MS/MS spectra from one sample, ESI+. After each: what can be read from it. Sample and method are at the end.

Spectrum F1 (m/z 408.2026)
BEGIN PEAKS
126.0229   999
185.1340   213 C14H17+
145.1019   151 C11H13+
187.1489   107 C14H19+
105.0725   106
157.1030   102 C12H13+
212.1062   97
129.0745   95
107.0880   93
183.1160   90
END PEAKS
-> Best ion formula, uncertain: C20H32KN3NaO2+. Another ion of the same compound would help confirm this. Retention 213 s.

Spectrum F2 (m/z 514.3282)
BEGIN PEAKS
514.3276   999 precursor
472.2788   923 C29H39NNaO3+
256.2632   434 C16H34NO+
473.2868   260
188.0670   220 C9H11NNaO2+
283.2643   194 C18H35O2+
184.0739   139 C10H11NNaO+
227.1432   76
512.4966   74
462.2689   73
END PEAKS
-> Best ion formula, uncertain: C32H45NNaO3+. Another ion of the same compound would help confirm this. Retention 467 s.

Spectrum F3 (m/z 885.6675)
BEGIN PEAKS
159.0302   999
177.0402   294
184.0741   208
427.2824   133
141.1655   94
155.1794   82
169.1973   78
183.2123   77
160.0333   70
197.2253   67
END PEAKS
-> Small ions: 169.1973 C12H25+, 155.1794 C11H23+, 141.1655 C10H21+. Retention 423 s.

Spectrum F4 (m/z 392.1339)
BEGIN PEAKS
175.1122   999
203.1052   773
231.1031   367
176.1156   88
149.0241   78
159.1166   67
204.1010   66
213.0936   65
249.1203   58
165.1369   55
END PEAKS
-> No annotation. Retention 147 s.

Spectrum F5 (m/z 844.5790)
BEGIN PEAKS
661.5152   999
659.4982   628
146.9824   526 C2H5NaO4P+
662.5195   517
184.0762   460 C12H10NO+
785.5059   368 C44H75NaO8P+
844.5754   321 precursor
786.5106   213 C43H74NNaO8P+
660.4882   160
783.4673   139
END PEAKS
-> Best ion formula, uncertain: C47H84NNaO8P+. Retention 680 s.

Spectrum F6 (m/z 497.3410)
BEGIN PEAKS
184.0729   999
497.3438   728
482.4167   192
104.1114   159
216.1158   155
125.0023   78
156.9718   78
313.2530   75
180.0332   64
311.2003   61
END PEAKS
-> Best ion formula, uncertain: C24H51NO7P+. The selected precursor is its M+1 isotope peak. Retention 454 s.

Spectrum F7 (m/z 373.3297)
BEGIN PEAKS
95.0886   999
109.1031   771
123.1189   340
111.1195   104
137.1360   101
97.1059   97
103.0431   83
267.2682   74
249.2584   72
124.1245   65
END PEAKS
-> Best ion formula, uncertain: C22H45O4+. Much of the strong signal is not assigned to this ion. Retention 444 s.

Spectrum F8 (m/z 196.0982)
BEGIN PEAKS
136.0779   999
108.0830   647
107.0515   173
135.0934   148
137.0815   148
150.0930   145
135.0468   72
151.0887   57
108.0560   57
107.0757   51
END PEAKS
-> Mass differences fit CH2O2 to 150.0930, C2H4O2 to 136.0779. Retention 194 s.

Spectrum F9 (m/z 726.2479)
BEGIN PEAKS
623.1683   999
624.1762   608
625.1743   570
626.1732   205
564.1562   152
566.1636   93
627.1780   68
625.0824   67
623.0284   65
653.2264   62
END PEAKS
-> Tentative formulas, best first: C29H44NO20+ 0.17. Retention 312 s.

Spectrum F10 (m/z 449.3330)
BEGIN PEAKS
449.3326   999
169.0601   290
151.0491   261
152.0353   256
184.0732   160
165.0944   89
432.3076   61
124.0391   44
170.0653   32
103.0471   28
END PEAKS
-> Mass differences fit NH3 to 432.3076. Tentative formulas, best first: C24H46N2NaO4+ 0.13. Retention 403 s.

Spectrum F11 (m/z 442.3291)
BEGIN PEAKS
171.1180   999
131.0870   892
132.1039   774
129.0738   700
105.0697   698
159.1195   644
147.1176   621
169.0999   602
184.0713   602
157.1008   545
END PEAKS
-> Small ions: 132.1039 C6H14NO2+. Retention 434 s.

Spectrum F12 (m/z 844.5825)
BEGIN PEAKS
661.5172   999
146.9846   676 C4H4O4P+
662.5198   646
184.0747   548
844.5855   532 precursor
785.5093   520 C44H75NaO8P+
659.5024   361
786.5201   277
783.5151   212
660.4916   157
END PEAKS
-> Best ion formula, uncertain: C47H84NNaO8P+. Retention 647 s.

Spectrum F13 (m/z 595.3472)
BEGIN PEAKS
365.2823   999 C26H37O+
403.1942   991 C19H31O9+
253.1950   613 C19H25+
254.1987   409
366.2854   316
255.2128   305 C19H27+
347.2734   280
131.0868   246 C10H11+
383.2939   215 C26H39O2+
225.1621   172 C17H21+
END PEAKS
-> Best ion formula, uncertain: C32H51O10+. Retention 269 s.

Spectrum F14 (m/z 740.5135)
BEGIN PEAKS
184.0733   999 C5H15NO4P+
313.2728   217 C19H37O3+
146.9814   215
599.5017   179 C39H67O4+
557.4559   126
600.5180   85
681.4304   81
313.2181   64
601.4957   55 C35H70O5P+
535.4711   50
END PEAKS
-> Best ion formula, uncertain: C41H75NO8P+. Retention 570 s.

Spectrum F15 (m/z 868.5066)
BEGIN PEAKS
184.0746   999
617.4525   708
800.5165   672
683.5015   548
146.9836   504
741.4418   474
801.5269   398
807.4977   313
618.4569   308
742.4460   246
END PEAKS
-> Best ion formula, uncertain: C47H76NNaO10P+. Another ion of the same compound would help confirm this. Retention 508 s.

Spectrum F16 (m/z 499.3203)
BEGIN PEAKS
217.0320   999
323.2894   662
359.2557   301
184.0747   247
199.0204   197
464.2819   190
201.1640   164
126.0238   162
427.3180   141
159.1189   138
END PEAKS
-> Mass differences fit H2O + NH3 to 464.2819, C6H8O6 to 323.2894. Retention 328 s.

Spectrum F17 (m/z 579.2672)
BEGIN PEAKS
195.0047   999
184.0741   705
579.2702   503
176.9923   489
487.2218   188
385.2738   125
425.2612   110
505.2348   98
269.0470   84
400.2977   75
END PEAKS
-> Tentative formulas, best first: C32H39N2O8+ 0.15; C24H43N4O10S+ 0.14. Retention 372 s.

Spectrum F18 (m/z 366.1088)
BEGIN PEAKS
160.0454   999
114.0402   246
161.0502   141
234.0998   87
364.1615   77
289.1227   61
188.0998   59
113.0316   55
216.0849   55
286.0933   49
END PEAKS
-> Best ion formula, uncertain: C16H20N3O5S+. Much of the strong signal is not assigned to this ion. Retention 156 s.

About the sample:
Source given for the study: animalia
MS platform: maXis
Preparation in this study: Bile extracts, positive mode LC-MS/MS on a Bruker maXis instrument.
Material: bile
Method: positive mode LC-MS/MS, maXis
Data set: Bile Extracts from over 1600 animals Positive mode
Keywords: Bile Acids, Animals, Bile Salts
MassIVE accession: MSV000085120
